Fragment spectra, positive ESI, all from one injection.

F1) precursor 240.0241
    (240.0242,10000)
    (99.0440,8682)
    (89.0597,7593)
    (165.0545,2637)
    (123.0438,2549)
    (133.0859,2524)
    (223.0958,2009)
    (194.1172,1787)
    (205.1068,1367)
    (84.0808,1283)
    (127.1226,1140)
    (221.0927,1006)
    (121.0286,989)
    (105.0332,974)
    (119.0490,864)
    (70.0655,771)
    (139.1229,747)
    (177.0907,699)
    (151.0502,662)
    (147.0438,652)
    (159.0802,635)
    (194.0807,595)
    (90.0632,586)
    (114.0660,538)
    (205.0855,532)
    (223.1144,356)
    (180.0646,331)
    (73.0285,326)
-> Not annotated. RT 0.7 min.

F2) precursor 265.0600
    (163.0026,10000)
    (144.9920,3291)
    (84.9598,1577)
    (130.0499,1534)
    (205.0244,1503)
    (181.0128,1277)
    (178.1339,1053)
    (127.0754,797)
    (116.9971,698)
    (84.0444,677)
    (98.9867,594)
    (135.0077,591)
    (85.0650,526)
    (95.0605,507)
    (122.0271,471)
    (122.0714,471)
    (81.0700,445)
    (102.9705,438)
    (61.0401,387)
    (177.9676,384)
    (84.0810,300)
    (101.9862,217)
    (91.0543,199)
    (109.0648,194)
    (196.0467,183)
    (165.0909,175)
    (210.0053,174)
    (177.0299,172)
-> Small ions: 130.0499 C5H8NO3+, 127.0754 C7H11O2+, 95.0605 C5H7N2+, 85.0650 C5H9O+, 84.0444 C4H6NO+. RT 0.7 min.

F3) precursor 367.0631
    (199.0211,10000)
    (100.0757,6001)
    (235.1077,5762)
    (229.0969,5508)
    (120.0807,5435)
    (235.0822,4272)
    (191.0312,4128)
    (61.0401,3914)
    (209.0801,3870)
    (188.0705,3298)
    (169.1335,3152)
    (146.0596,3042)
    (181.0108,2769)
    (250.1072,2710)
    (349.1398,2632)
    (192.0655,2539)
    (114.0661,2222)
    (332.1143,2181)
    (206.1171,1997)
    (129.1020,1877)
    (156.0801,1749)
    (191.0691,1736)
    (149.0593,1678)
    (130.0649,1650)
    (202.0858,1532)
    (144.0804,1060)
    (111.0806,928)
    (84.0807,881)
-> Neutral losses: C6H8O6 to 191.0312. Small ions: 156.0801 C11H10N+, 144.0804 C10H10N+, 130.0649 C9H8N+, 120.0807 C8H10N+, 114.0661 C4H8N3O+, 111.0806 C7H11O+, 100.0757 C5H10NO+, 84.0807 C5H10N+. Commonly read as 130.0649 (indole methylene), 120.0807 (phenylalanine immonium), though other structures fit. RT 0.8 min.

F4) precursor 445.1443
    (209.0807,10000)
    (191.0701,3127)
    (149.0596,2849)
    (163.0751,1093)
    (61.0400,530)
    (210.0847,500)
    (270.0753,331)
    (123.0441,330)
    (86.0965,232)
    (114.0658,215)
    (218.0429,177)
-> Formula candidates: C18H25N2O11+ (score 0.82, explains 96%). Top candidate: [M+H]+ of C18H24N2O11. Assuming C18H25N2O11+: fragments: 209.0807 C11H13O4+, 191.0701 C11H11O3+, 163.0751 C10H11O2+, 149.0596 C9H9O2+. RT 0.8 min.

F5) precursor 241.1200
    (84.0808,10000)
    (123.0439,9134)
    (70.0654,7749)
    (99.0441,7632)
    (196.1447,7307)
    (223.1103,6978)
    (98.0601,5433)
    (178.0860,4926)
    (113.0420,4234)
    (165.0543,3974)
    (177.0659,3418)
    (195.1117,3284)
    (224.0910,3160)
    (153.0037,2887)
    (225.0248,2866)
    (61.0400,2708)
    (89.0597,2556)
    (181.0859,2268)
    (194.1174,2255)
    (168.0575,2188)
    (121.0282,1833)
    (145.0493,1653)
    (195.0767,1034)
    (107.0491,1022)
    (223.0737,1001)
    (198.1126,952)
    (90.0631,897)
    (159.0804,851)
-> Neutral losses: H2O to 223.1103. Small ions: 123.0439 C7H7O2+, 107.0491 C7H7O+, 99.0441 C5H7O2+, 98.0601 C5H8NO+, 89.0597 C4H9O2+, 84.0808 C5H10N+, 70.0654 C4H8N+. Commonly read as 89.0597 (polyethylene glycol unit), 84.0808 (lysine or pipecolate immonium), 70.0654 (proline immonium), though other structures fit. RT 0.8 min.

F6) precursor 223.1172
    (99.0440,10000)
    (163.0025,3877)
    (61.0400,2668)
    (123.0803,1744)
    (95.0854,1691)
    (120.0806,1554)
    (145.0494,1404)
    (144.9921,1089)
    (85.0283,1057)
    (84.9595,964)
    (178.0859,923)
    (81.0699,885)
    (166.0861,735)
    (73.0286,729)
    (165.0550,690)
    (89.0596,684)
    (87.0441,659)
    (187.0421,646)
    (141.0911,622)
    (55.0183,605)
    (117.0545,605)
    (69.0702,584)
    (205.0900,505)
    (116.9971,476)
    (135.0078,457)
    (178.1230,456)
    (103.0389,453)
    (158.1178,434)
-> Small ions: 120.0806 C8H10N+, 117.0545 C5H9O3+, 89.0596 C4H9O2+, 87.0441 C4H7O2+, 73.0286 C3H5O2+, 69.0702 C5H9+, 55.0183 C3H3O+. Commonly read as 120.0806 (phenylalanine immonium), though other structures fit. RT 0.8 min.

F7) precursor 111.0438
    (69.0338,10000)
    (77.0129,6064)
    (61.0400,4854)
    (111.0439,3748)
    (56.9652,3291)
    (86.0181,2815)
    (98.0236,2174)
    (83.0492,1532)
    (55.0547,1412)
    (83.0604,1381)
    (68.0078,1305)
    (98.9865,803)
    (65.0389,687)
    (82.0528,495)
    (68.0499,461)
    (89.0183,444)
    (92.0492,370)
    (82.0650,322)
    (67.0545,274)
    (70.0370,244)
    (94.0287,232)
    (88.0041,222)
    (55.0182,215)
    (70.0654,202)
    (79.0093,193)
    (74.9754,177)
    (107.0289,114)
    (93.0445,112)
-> Ion formula C6H7O2+; adduct and structure open. May be an in-source fragment. RT 0.8 min.

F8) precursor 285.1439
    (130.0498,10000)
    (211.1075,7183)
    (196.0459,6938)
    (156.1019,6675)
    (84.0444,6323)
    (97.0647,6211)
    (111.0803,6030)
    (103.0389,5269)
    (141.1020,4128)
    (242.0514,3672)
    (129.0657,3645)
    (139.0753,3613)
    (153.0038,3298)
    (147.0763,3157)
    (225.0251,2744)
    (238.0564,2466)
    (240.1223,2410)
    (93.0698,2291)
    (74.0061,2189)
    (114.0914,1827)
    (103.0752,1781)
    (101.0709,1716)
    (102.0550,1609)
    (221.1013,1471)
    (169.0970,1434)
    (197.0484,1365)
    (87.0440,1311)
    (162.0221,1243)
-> Best ion formula, uncertain: C13H21N2O5+. RT 0.8 min.
Peak formulas, by exact mass: 84.0444 C4H6NO+ | 87.0440 C4H7O2+ | 93.0698 C7H9+ | 97.0647 C6H9O+ | 101.0709 C4H9N2O+ | 102.0550 C4H8NO2+ | 103.0389 C4H7O3+ | 103.0752 C5H11O2+ | 111.0803 C7H11O+ | 114.0914 C6H12NO+ | 129.0657 C5H9N2O2+ | 130.0498 C5H8NO3+ | 139.0753 C8H11O2+ | 141.1020 C7H13N2O+ | 147.0763 C5H11N2O3+ | 156.1019 C8H14NO2+ | 169.0970 C8H13N2O2+ | 211.1075 C10H15N2O3+ (loss of C3H6O2) | 240.1223 C12H18NO4+ (loss of CH3NO)

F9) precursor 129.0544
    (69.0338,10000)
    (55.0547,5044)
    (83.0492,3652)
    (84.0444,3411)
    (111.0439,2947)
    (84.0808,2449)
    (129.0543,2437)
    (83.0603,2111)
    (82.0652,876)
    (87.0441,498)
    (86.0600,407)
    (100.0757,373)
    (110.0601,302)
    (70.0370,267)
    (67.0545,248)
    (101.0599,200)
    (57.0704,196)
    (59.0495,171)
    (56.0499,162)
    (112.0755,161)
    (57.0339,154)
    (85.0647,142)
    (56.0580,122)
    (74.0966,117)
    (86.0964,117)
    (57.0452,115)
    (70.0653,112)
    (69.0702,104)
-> Neutral losses: H2O to 111.0439, CH2O2 to 83.0492, C2H4O2 to 69.0338, C2H2O3 to 55.0547. Small ions: 111.0439 C6H7O2+, 84.0444 C4H6NO+, 83.0603 C4H7N2+, 83.0492 C5H7O+, 69.0338 C4H5O+, 55.0547 C4H7+. Commonly read as 84.0444 (glutamate or glutamine fragment), though other structures fit. RT 0.9 min.

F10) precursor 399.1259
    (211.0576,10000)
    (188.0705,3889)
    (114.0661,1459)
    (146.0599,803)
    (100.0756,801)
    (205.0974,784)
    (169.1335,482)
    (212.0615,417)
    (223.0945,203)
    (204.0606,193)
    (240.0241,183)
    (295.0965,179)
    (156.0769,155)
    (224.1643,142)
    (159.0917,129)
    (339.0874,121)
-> Best ion formula, uncertain: C16H24NaO10+. This ion alone may not settle the call. RT 0.9 min.
Peak formulas, by exact mass: 211.0576 C8H12NaO5+

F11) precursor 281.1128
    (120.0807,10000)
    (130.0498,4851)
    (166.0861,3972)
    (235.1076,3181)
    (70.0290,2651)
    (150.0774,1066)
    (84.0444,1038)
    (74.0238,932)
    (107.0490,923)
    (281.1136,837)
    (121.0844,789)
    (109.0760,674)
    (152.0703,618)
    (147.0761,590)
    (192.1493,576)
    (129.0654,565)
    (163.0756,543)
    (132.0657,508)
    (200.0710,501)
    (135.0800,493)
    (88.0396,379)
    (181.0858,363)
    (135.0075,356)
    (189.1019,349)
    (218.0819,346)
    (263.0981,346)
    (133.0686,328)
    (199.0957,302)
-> Tentatively beta-aspartyl-phenylalanine, NC(CC(=O)NC(Cc1ccccc1)C(=O)O)C(=O)O (C13H16N2O5, [M+H]+). RT 0.9 min.
Possible structures for C13H16N2O5 [M+H]+ (probability): beta-aspartyl-phenylalanine, NC(CC(=O)NC(Cc1ccccc1)C(=O)O)C(=O)O: 0.57 | Asp-Phe, NC(CC(=O)O)C(=O)NC(Cc1ccccc1)C(=O)O: 0.05 | not listed: 0.38
Peak formulas, by exact mass: 70.0290 C3H4NO+ | 74.0238 C2H4NO2+ | 84.0444 C4H6NO+ | 107.0490 C7H7O+ | 109.0760 C6H9N2+ | 120.0807 C8H10N+ | 129.0654 C5H9N2O2+ | 130.0498 C5H8NO3+ | 132.0657 C5H10NO3+ | 135.0800 C9H11O+ | 147.0761 C5H11N2O3+ | 152.0703 C8H10NO2+ | 163.0756 C10H11O2+ | 166.0861 C9H12NO2+ | 200.0710 C12H10NO2+ (loss of CH7NO3) | 235.1076 C12H15N2O3+ (loss of CH2O2) | 281.1136 C13H17N2O5+ precursor

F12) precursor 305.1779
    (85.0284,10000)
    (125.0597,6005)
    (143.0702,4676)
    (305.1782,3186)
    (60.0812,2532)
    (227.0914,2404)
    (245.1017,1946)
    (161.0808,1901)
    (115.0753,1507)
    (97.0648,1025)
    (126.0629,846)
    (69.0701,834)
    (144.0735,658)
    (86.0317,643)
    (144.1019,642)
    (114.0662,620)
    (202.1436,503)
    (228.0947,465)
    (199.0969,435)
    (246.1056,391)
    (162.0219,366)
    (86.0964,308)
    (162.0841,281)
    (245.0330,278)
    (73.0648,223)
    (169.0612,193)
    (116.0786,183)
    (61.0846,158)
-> C14H26NO6+; most likely C14H25NO6 as [M+H]+. No structure assigned. The selected precursor is its M+1 isotope peak. RT 0.9 min.

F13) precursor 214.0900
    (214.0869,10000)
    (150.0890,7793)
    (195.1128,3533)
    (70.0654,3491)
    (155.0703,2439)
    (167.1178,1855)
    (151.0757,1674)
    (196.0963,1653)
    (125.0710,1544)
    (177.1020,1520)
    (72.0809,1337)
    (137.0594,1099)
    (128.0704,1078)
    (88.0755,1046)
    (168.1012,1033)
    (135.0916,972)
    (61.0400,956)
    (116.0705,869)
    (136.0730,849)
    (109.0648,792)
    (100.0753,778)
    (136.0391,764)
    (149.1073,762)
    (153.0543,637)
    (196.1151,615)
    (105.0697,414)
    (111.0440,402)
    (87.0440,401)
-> Small ions: 151.0757 C9H11O2+, 135.0916 C8H11N2+, 128.0704 C6H10NO2+, 116.0705 C5H10NO2+, 111.0440 C6H7O2+, 109.0648 C7H9O+, 105.0697 C8H9+, 88.0755 C4H10NO+, 87.0440 C4H7O2+, 72.0809 C4H10N+, 70.0654 C4H8N+. Commonly read as 70.0654 (proline immonium), though other structures fit. RT 0.9 min.

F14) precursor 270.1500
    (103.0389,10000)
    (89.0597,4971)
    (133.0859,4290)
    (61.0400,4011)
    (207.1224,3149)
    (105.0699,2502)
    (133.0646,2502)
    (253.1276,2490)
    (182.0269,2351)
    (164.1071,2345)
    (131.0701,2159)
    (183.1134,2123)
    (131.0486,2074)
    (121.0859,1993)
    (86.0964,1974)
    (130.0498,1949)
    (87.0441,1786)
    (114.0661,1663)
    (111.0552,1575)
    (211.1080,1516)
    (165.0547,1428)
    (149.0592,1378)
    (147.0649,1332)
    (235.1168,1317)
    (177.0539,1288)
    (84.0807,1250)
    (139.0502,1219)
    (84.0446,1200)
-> Best ion formula, uncertain: C17H20NO2+. This spectrum alone may not be enough to confirm it. Much of the strong signal is not assigned to this ion. RT 0.9 min.

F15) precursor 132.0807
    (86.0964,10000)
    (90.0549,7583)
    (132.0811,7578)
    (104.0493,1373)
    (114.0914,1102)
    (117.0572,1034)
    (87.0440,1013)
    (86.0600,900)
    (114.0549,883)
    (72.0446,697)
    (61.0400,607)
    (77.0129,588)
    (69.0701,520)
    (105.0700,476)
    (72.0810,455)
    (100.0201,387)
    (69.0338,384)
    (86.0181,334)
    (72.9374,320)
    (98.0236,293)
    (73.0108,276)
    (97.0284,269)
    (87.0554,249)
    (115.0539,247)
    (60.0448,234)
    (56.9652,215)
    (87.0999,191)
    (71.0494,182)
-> Best ion formula, uncertain: C9H10N+. Much of the strong signal is not assigned to this ion. RT 0.9 min.

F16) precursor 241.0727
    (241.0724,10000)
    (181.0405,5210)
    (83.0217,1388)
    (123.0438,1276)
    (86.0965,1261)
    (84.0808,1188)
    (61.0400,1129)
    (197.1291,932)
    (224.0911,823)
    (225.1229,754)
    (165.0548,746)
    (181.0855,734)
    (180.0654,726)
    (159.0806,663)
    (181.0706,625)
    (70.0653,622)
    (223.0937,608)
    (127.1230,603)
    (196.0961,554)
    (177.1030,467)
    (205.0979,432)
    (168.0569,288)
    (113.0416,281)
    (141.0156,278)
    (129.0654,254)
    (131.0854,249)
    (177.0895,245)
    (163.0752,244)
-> Formula candidates: C11H14ClN2O2+ (score 0.10, explains 59%). Small ions: 86.0965 C5H12N+, 84.0808 C5H10N+, 70.0653 C4H8N+. Commonly read as 86.0965 (leucine or isoleucine immonium), 84.0808 (lysine or pipecolate immonium), though other structures fit. RT 0.9 min.

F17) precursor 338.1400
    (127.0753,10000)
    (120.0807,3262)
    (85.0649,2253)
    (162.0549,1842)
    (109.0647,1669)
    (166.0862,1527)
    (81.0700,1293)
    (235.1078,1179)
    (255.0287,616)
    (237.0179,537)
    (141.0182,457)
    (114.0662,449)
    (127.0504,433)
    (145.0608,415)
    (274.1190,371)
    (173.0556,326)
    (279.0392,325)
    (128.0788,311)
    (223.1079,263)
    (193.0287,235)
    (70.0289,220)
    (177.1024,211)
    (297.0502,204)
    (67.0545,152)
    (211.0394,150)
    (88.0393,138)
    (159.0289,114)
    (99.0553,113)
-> Small ions: 127.0753 C7H11O2+, 120.0807 C8H10N+, 109.0647 C7H9O+, 85.0649 C5H9O+, 81.0700 C6H9+. Commonly read as 120.0807 (phenylalanine immonium), though other structures fit. RT 1.0 min.

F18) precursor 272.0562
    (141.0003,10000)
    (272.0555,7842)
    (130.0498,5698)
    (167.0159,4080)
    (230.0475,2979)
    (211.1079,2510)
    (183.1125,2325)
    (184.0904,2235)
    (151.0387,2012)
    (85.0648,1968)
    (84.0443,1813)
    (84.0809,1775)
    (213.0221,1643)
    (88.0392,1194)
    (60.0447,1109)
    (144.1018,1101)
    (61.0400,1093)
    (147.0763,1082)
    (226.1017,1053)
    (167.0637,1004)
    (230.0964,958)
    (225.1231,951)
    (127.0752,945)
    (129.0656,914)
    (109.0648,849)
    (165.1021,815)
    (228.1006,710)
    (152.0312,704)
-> C9H15NNaO5S+; most likely C9H15NO5S as [M+Na]+. No structure assigned. This scan alone may not settle the call. RT 1.0 min.
Peak formulas, by exact mass: 60.0447 C2H6NO+ | 84.0443 C4H6NO+ | 84.0809 C5H10N+ | 85.0648 C5H9O+ | 88.0392 C3H6NO2+ | 109.0648 C7H9O+ | 127.0752 C7H11O2+ | 130.0498 C5H8NO3+ | 141.0003 C6H5O2S+ | 144.1018 C7H14NO2+ | 151.0387 C8H7O3+ | 152.0312 C5H7NNaO3+ | 167.0159 C8H7O2S+ | 213.0221 C9H9O4S+ (loss of H6NNaO) | 230.0475 C9H12NO4S+ (loss of H3NaO) | 272.0555 C9H15NNaO5S+ precursor

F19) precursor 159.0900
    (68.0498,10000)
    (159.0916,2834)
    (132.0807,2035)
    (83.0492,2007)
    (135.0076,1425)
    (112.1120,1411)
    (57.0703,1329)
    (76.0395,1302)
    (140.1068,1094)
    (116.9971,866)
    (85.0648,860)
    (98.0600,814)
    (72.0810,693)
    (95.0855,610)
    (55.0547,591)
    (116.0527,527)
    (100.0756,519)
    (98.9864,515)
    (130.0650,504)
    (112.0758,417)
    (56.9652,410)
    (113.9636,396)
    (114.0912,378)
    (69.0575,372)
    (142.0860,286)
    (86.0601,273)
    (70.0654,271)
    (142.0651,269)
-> C10H11N2+; most likely C10H10N2 as [M+H]+. No structure assigned. RT 1.0 min.
Peak formulas, by exact mass: 55.0547 C4H7+ | 68.0498 C4H6N+ (loss of C6H5N) | 130.0650 C9H8N+ (loss of CH3N) | 132.0807 C9H10N+ (loss of HCN) | 159.0916 C10H11N2+ precursor

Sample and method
Organism: Homo sapiens
Mass spectrometer: Q Exactive
Preparation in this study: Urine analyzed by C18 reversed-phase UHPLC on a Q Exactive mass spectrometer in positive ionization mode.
This injection: material: urine; clinical group: healthy; method: C18 RP-UHPLC positive mode, Q Exactive
Data set: SEED Grants - - Urine
